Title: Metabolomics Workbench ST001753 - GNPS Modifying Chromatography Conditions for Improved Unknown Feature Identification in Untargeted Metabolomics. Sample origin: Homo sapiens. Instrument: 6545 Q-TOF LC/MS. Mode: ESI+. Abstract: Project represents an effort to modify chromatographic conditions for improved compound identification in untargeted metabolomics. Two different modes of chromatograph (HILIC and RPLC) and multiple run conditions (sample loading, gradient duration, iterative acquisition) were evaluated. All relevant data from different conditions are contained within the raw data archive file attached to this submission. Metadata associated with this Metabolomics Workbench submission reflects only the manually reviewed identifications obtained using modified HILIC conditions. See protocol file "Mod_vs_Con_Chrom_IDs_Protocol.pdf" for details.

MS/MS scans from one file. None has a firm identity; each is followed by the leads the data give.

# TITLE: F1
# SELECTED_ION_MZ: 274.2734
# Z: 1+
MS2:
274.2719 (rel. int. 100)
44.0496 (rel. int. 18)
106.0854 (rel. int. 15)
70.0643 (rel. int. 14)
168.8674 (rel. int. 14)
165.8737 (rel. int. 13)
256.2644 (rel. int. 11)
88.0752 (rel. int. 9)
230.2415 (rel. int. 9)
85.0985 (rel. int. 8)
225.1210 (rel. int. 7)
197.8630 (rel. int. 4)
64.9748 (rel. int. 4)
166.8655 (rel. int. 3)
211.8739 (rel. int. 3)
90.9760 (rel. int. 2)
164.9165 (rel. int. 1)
Ion C16H36NO2+, likely [M+H]+ of C16H35NO2; structure open.

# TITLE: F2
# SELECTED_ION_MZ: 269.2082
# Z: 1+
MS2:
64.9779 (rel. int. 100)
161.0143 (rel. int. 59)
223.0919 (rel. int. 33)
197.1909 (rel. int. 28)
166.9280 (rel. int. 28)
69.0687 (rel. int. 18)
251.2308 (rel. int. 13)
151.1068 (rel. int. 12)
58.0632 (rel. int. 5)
Fragments with one fitting formula: 151.1068 C5H15N2O3+, 69.0687 C5H9+. No confident formula. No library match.

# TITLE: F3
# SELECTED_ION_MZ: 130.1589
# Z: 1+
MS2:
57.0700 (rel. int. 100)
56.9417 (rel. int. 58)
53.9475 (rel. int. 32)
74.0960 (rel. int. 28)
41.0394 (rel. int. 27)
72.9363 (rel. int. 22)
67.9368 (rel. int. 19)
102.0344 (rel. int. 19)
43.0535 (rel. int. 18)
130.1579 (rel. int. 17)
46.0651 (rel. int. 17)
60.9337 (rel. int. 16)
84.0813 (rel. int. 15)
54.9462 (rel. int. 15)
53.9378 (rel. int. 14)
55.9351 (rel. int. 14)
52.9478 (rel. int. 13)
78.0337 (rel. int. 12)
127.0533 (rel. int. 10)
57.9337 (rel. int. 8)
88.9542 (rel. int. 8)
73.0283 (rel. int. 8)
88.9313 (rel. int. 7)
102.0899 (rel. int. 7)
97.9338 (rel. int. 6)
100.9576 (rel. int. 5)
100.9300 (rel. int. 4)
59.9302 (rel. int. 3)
Composition C8H20N+; not identified further. Some main peaks are unassigned, so the spectrum may be mixed.

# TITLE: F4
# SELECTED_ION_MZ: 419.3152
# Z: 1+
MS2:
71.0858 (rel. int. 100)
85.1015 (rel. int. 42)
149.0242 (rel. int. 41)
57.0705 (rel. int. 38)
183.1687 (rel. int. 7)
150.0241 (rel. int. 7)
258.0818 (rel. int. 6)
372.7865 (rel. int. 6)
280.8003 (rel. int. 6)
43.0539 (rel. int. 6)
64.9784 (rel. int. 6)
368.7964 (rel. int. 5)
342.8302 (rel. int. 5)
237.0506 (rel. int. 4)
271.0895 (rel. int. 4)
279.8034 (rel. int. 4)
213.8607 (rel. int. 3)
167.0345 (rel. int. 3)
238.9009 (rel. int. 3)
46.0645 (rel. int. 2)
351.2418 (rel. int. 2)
Tentative composition C26H43O4+. The call may need more than this one scan.
Peaks: 43.0539 C3H7+ | 57.0705 C4H9+ | 71.0858 C5H11+ | 85.1015 C6H13+

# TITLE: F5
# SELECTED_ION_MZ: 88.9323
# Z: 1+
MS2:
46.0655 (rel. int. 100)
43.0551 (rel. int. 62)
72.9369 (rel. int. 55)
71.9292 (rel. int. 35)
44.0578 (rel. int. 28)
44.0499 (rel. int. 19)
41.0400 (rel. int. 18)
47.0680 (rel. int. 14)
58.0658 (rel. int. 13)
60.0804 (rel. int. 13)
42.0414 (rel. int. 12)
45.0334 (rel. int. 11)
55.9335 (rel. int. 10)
Reads as iron adduct ion (FeHO2+).

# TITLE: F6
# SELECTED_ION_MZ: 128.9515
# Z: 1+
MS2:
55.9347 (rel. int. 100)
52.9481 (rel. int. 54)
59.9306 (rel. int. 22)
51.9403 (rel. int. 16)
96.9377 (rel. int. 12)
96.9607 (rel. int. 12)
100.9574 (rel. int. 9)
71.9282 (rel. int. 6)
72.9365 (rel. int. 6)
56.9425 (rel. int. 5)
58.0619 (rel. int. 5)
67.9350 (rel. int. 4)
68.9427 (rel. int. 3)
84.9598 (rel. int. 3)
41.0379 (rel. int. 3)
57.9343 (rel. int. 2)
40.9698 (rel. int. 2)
Reads as inorganic or metal-containing ion.

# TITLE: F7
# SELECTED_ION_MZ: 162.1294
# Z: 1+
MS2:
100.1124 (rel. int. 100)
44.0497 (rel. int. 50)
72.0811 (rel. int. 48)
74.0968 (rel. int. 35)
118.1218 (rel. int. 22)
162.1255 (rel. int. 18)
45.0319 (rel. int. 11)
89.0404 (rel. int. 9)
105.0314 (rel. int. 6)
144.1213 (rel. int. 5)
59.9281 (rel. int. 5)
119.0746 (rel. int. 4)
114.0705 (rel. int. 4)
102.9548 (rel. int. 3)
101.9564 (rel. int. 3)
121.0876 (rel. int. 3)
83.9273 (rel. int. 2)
Fragments with one fitting formula: 44.0497 C2H6N+. No confident formula. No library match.

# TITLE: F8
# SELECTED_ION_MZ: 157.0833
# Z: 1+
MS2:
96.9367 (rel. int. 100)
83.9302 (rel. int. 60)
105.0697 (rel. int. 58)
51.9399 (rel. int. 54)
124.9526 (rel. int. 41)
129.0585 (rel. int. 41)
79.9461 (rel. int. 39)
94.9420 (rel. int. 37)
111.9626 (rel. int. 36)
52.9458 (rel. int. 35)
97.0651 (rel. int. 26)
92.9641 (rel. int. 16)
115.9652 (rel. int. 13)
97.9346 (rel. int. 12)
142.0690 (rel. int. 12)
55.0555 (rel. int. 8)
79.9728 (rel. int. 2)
No confident formula. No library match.

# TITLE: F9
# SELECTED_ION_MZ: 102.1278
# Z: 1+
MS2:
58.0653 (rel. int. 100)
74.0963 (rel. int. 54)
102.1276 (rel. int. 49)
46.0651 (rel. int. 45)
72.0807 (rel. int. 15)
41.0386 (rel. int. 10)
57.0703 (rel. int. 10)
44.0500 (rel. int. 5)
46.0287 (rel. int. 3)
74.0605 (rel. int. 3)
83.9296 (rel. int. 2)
Likely Triethylamine, CCN(CC)CC (C6H15N, [M+H]+). Likely class: Organonitrogen compounds.
Peaks: 41.0386 C3H5+ (loss of C3H11N) | 44.0500 C2H6N+ (loss of C4H10) | 46.0651 C2H8N+ (loss of C4H8) | 57.0703 C4H9+ (loss of C2H7N) | 58.0653 C3H8N+ (loss of C3H8) | 72.0807 C4H10N+ (loss of C2H6) | 74.0963 C4H12N+ (loss of C2H4) | 102.1276 C6H16N+ precursor
Structure candidates for C6H15N [M+H]+, most likely first: Triethylamine, CCN(CC)CC (0.80) | none of these (0.20)

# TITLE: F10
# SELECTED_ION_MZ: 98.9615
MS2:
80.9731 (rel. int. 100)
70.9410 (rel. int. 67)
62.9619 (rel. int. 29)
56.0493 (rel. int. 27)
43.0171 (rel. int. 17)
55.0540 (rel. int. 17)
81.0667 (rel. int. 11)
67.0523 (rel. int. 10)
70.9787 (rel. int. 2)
Reads as inorganic or metal-containing ion.

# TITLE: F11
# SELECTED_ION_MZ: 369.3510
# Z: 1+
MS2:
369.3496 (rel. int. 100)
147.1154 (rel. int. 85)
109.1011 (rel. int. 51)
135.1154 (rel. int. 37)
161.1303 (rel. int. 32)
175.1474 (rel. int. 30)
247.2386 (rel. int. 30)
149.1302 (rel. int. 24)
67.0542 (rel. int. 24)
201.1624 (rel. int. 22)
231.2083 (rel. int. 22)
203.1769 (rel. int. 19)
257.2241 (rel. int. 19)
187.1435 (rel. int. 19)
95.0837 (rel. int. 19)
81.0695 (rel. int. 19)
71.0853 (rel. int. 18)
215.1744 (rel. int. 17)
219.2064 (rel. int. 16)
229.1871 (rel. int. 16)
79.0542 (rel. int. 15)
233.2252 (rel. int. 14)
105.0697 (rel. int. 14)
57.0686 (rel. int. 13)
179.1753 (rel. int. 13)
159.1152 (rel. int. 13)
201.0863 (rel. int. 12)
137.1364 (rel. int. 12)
Fragments with one fitting formula: 109.1011 C8H13+, 105.0697 C8H9+, 81.0695 C6H9+, 79.0542 C6H7+, 71.0853 C5H11+, 67.0542 C5H7+. No confident formula. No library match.

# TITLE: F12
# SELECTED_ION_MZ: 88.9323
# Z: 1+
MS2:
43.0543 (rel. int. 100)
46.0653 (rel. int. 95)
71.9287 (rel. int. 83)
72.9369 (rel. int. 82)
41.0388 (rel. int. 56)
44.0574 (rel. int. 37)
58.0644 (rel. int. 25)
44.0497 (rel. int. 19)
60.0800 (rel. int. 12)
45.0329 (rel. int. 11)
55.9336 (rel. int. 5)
Reads as iron adduct ion (FeHO2+).

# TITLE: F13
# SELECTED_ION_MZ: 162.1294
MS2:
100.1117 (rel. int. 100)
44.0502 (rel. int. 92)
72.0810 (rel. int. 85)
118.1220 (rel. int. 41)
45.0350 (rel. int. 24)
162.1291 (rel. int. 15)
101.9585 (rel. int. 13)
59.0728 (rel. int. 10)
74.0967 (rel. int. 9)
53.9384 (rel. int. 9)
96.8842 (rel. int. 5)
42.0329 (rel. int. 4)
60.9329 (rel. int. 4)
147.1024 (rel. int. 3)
Fragments with one fitting formula: 100.1117 C6H14N+, 74.0967 C4H12N+, 72.0810 C4H10N+, 44.0502 C2H6N+. No confident formula. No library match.

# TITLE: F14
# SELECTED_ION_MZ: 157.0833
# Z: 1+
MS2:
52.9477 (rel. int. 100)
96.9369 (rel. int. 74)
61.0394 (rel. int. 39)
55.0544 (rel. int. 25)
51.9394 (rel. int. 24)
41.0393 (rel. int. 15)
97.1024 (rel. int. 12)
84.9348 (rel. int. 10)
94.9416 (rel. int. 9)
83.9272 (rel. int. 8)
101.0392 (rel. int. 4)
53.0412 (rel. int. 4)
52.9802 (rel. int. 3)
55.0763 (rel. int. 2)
Reads as inorganic or metal-containing ion.

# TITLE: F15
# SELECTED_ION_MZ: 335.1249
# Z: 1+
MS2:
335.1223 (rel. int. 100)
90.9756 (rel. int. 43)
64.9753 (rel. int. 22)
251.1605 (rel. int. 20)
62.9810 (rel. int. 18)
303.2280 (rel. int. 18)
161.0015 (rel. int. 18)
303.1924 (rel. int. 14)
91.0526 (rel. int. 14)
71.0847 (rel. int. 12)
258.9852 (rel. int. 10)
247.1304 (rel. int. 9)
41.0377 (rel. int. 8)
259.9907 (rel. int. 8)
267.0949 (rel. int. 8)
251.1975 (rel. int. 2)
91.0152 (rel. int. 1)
Fragments with one fitting formula: 71.0847 C5H11+, 41.0377 C3H5+. No confident formula. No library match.

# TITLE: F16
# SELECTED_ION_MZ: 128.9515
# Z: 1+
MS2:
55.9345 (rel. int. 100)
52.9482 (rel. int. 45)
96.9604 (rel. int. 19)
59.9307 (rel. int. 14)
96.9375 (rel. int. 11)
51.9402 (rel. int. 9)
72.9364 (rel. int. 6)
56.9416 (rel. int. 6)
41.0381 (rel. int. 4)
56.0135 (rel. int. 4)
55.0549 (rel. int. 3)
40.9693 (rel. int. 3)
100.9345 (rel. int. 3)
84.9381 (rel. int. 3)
Reads as inorganic or metal-containing ion.

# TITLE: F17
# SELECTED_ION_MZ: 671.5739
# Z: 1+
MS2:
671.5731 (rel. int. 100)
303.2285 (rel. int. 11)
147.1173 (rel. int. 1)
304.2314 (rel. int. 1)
Tentatively the lipid CE 18:2 (C45H76O2, [M+Na]+).
Peaks: 147.1173 C11H15+ | 303.2285 C18H32NaO2+ | 671.5731 C45H76NaO2+ precursor

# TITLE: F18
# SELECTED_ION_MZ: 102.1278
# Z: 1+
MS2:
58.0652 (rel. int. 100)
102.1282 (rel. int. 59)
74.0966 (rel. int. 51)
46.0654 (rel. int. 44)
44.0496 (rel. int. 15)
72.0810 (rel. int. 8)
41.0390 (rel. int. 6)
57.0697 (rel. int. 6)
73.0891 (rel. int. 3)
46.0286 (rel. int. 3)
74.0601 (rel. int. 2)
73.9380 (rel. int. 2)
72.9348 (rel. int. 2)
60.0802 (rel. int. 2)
Likely Triethylamine, CCN(CC)CC (C6H15N, [M+H]+). Likely class: Organonitrogen compounds.
Peaks: 41.0390 C3H5+ (loss of C3H11N) | 44.0496 C2H6N+ (loss of C4H10) | 46.0654 C2H8N+ (loss of C4H8) | 57.0697 C4H9+ (loss of C2H7N) | 58.0652 C3H8N+ (loss of C3H8) | 72.0810 C4H10N+ (loss of C2H6) | 74.0966 C4H12N+ (loss of C2H4) | 102.1282 C6H16N+ precursor
Structure candidates for C6H15N [M+H]+, most likely first: Triethylamine, CCN(CC)CC (0.80) | none of these (0.20)

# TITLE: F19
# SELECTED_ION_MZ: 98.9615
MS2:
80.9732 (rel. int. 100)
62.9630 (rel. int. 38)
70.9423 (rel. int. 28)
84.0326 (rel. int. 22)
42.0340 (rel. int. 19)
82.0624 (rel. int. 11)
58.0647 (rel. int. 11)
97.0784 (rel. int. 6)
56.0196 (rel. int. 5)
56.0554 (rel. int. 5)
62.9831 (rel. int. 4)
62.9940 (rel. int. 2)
Reads as inorganic or metal-containing ion.
